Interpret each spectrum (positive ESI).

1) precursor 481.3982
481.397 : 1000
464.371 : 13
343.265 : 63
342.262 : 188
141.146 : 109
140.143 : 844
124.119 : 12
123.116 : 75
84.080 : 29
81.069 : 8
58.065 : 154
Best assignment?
Likely formula C28H52N2O4 ([M+H]+, ion C28H53N2O4+). Class: Fatty Acyls. RT 305 s.
Fragment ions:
  58.065: C3H8N+
  123.116: C9H15+
  140.143: C9H18N+
  342.262: C19H36NO4+
  481.397: C28H53N2O4+ (precursor)
Candidates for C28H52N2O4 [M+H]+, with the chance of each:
  Bis(2,2,6,6-tetramethyl-4-piperidyl)sebacate, CC1(C)CC(OC(=O)CCCCCCCCC(=O)OC2CC(C)(C)NC(C)(C)C2)CC(C)(C)N1, p=30%
  CCCCCCCC(C(=O)OC1CC(C)(C)NC(C)(C)C1)C(=O)OC1CC(C)(C)NC(C)(C)C1, p=4%
  other, p=66%

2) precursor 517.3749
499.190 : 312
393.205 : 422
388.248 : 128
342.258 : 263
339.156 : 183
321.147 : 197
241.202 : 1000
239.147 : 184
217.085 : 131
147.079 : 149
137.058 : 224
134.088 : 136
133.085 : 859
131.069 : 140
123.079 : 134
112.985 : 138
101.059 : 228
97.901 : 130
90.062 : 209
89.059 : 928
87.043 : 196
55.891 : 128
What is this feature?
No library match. No formula scored well. Fragments with one fitting formula: 133.085 C6H13O3+, 131.069 C6H11O3+, 101.059 C5H9O2+, 89.059 C4H9O2+, 87.043 C4H7O2+. RT 308 s.

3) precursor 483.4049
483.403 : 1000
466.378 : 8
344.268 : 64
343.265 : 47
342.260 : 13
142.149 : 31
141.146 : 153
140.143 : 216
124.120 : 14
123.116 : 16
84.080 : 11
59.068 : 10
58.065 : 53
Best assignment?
Ion formula probably C28H53N2O4+. The selected precursor is its M+2 isotope peak. RT 308 s.

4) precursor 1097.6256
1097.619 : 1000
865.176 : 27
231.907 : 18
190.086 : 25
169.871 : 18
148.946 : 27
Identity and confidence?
Ion formula probably C48H98NaO25+. Another ion of the same compound would help confirm this. RT 315 s.

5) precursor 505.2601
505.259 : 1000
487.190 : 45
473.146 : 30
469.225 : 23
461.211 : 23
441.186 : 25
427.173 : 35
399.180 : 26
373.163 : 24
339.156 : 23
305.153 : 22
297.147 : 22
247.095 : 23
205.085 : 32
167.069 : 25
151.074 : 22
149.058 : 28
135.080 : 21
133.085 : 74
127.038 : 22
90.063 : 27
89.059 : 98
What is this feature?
Likely formula C22H42O11 ([M+Na]+, ion C22H42NaO11+). Another ion of the same compound would help confirm this. RT 320 s.
Fragment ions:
  89.059: C4H9O2+
  127.038: C6H7O3+
  133.085: C6H13O3+
  135.080: C9H11O+
  149.058: C9H9O2+
  151.074: C9H11O2+
  167.069: C9H11O3+
  205.085: C12H13O3+
  247.095: C14H15O4+
  505.259: C22H42NaO11+ (precursor)

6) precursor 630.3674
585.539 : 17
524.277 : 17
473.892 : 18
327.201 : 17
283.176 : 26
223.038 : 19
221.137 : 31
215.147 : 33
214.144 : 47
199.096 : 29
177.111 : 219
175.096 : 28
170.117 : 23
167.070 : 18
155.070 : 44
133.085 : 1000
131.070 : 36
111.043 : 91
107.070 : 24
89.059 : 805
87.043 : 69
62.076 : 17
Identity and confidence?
Ion formula probably C28H56NO14+. RT 322 s.
Fragment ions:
  87.043: C4H7O2+
  89.059: C4H9O2+
  111.043: C6H7O2+
  133.085: C6H13O3+
  155.070: C8H11O3+
  177.111: C8H17O4+

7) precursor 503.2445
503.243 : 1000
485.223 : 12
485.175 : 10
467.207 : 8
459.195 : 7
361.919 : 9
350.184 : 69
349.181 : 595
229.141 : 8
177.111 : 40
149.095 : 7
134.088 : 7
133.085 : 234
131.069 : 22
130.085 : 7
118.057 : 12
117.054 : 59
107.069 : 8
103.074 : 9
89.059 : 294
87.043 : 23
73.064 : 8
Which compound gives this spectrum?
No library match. Tentative formulas, best first: C22H40NaO11+, score 0.30. Fragments with one fitting formula: 133.085 C6H13O3+, 117.054 C5H9O3+, 89.059 C4H9O2+. RT 327 s.

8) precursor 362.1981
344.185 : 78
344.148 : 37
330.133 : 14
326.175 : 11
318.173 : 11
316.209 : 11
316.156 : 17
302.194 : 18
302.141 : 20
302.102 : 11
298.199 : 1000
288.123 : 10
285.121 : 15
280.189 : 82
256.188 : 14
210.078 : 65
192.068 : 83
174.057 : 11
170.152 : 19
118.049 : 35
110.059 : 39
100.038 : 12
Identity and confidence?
Ion formula probably C17H32NO5S+. A better scan would help confirm this. RT 329 s.
Fragment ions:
  192.068: C7H14NO3S+
  210.078: C7H16NO4S+
  280.189: C16H26NO3+ (CH6O2S lost)
  298.199: C16H28NO4+ (CH4OS lost)

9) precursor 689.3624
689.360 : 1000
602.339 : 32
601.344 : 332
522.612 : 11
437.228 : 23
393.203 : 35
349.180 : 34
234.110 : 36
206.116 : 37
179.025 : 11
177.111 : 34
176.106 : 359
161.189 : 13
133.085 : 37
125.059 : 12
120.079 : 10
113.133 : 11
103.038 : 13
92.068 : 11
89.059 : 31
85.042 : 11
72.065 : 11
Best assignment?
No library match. Tentative formulas, best first: C36H53N2O11+, score 0.20. Fragments with one fitting formula: 133.085 C6H13O3+, 89.059 C4H9O2+. RT 330 s.

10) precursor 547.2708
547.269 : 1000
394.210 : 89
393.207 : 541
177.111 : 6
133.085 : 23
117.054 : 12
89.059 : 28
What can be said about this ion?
Ion formula probably C24H44NaO12+. RT 333 s.
Fragment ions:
  89.059: C4H9O2+
  133.085: C6H13O3+
  393.207: C16H34NaO9+
  547.269: C24H44NaO12+ (precursor)

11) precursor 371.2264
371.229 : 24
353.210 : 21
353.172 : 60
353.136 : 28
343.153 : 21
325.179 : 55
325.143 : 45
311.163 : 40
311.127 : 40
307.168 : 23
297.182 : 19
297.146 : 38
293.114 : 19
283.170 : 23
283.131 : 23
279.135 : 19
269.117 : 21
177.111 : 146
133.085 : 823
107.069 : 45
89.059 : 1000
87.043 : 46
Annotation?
Tentatively Octaethylene glycol, OCCOCCOCCOCCOCCOCCOCCOCCO (C16H34O9, [M+H]+). Class: Organooxygen compounds. RT 334 s.
Fragment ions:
  87.043: C4H7O2+
  89.059: C4H9O2+
  107.069: C4H11O3+
  133.085: C6H13O3+
  177.111: C8H17O4+
Candidates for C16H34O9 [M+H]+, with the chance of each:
  Octaethylene glycol, OCCOCCOCCOCCOCCOCCOCCOCCO, p=55%
  other, p=45%

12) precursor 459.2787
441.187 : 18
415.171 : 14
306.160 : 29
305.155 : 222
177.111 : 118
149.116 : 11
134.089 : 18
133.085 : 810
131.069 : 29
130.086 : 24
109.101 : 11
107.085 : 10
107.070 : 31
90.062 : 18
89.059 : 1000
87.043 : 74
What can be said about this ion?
[M+H]+ of C20H42O11, probably decaethylene glycol, OCCOCCOCCOCCOCCOCCOCCOCCOCCOCCO. Class: Organooxygen compounds. RT 336 s.
Fragment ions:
  87.043: C4H7O2+
  89.059: C4H9O2+
  133.085: C6H13O3+
  177.111: C8H17O4+
Candidates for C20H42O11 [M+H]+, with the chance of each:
  decaethylene glycol, OCCOCCOCCOCCOCCOCCOCCOCCOCCOCCO, p=71%
  other, p=29%

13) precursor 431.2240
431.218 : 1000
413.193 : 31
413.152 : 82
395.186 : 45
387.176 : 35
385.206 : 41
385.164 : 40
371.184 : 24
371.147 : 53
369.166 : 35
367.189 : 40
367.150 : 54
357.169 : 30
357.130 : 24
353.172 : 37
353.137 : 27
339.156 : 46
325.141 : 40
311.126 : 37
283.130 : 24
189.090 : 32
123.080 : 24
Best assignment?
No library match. No formula scored well. Fragments with one fitting formula: 123.080 C8H11O+. RT 338 s.

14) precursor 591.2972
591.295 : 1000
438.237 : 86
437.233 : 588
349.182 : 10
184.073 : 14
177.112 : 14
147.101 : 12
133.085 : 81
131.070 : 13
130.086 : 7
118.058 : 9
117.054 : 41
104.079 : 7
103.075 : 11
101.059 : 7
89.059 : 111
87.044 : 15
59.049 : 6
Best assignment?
Likely formula C26H48O13 ([M+Na]+, ion C26H48NaO13+). Another ion of the same compound would help confirm this. RT 341 s.
Fragment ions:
  89.059: C4H9O2+
  117.054: C5H9O3+
  133.085: C6H13O3+
  437.233: C18H38NaO10+
  591.295: C26H48NaO13+ (precursor)

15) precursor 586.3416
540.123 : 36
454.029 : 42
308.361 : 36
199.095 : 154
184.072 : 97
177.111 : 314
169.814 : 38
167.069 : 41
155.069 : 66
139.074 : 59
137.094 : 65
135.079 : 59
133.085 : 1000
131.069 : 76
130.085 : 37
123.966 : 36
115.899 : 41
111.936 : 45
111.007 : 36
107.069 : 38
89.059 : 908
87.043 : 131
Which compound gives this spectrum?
Likely formula C26H48O13 ([M+NH4]+, ion C26H52NO13+). RT 341 s.
Fragment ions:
  87.043: C4H7O2+
  89.059: C4H9O2+
  131.069: C6H11O3+
  133.085: C6H13O3+
  135.079: C9H11O+
  137.094: C9H13O+
  139.074: C8H11O2+
  155.069: C8H11O3+
  167.069: C9H11O3+
  177.111: C8H17O4+
  199.095: C10H15O4+

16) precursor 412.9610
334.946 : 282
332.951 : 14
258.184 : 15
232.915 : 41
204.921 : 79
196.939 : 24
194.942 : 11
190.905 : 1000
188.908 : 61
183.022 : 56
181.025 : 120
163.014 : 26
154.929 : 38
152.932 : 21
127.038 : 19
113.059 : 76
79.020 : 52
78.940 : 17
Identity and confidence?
Likely inorganic or metal-containing ion. RT 342 s.

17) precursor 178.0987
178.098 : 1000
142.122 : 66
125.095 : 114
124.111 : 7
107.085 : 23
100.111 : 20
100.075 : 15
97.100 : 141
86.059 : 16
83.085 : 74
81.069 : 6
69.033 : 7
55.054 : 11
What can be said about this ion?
Tentatively 8-chlorooctanamide, NC(=O)CCCCCCCCl (C8H16ClNO, [M+H]+). Class: Fatty Acyls. RT 345 s.
Fragment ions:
  55.054: C4H7+
  69.033: C4H5O+
  83.085: C6H11+ (C2H6ClNO lost)
  86.059: C4H8NO+ (C4H9Cl lost)
  97.100: C7H13+ (CH4ClNO lost)
  100.075: C5H10NO+ (C3H7Cl lost)
  100.111: C6H14N+ (C2H3ClO lost)
  124.111: C8H14N+ (H3ClO lost)
  142.122: C8H16NO+ (HCl lost)
  178.098: C8H17ClNO+ (precursor)
Candidates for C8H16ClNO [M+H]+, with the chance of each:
  8-chlorooctanamide, NC(=O)CCCCCCCCl, p=64%
  other, p=36%

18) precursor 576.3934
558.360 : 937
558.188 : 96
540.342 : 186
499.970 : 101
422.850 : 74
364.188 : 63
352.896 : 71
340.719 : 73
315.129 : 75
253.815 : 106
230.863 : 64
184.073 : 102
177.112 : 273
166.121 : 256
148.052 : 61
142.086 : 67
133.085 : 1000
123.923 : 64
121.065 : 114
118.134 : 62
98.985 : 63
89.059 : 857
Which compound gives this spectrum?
Ion formula probably C26H58NO12+. Class: Organooxygen compounds. A better scan would help confirm this. RT 345 s.
Fragment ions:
  89.059: C4H9O2+
  121.065: C8H9O+
  133.085: C6H13O3+
  166.121: C10H16NO+

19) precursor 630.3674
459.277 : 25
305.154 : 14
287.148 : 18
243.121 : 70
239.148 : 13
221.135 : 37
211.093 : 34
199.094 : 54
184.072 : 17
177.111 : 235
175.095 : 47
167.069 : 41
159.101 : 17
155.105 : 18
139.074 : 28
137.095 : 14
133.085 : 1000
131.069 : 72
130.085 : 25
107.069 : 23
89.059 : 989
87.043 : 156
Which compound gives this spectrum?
Ion formula probably C28H56NO14+. RT 346 s.
Fragment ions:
  87.043: C4H7O2+
  89.059: C4H9O2+
  131.069: C6H11O3+
  133.085: C6H13O3+
  167.069: C9H11O3+
  175.095: C8H15O4+
  177.111: C8H17O4+
  199.094: C10H15O4+
  243.121: C12H19O5+

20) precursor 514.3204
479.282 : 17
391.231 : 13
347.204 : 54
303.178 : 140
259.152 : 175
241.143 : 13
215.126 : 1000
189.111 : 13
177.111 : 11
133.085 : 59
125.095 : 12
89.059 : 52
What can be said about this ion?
Likely formula C23H44O11 ([M+NH4]+, ion C23H48NO11+). RT 349 s.
Fragment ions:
  89.059: C4H9O2+
  133.085: C6H13O3+
  215.126: C11H19O4+
  259.152: C13H23O5+
Candidates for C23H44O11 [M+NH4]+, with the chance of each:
  O=C(O)CCCCCCCC(=O)OCCOCCOCCOCCOCCOCCOCCO (in silico), p=15%
  O=C(CCCCCCCC(=O)OCCOCCOCCOCCO)OCCOCCOCCO (in silico), p=7%
  other, p=78%

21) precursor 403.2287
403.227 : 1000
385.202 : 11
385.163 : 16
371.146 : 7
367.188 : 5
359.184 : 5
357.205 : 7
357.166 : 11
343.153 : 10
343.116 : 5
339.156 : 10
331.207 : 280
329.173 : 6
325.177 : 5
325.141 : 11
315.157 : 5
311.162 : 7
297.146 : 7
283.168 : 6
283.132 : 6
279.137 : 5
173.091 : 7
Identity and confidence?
The ion is C18H36NaO8+. A better scan would help confirm this. RT 354 s.
Fragment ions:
  331.207: C15H32NaO6+ (C3H4O2 lost)
  403.227: C18H36NaO8+ (precursor)

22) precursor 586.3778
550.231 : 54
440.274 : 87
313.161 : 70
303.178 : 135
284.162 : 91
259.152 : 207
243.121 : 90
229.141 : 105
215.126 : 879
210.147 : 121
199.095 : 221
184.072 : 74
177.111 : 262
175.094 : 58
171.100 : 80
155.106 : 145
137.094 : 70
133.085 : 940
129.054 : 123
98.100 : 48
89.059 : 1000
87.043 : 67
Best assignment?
Ion formula probably C27H56NO12+. RT 357 s.
Fragment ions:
  87.043: C4H7O2+
  89.059: C4H9O2+
  129.054: C6H9O3+
  133.085: C6H13O3+
  137.094: C9H13O+
  155.106: C9H15O2+
  171.100: C9H15O3+
  175.094: C8H15O4+
  177.111: C8H17O4+
  199.095: C10H15O4+
  210.147: C12H20NO2+
  215.126: C11H19O4+
  229.141: C12H21O4+
  243.121: C12H19O5+
  259.152: C13H23O5+
  284.162: C18H22NO2+
  303.178: C15H27O6+
  313.161: C16H25O6+

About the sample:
Source given for the study: environmental samples
Instrument: LTQ Orbitrap Elite
Sample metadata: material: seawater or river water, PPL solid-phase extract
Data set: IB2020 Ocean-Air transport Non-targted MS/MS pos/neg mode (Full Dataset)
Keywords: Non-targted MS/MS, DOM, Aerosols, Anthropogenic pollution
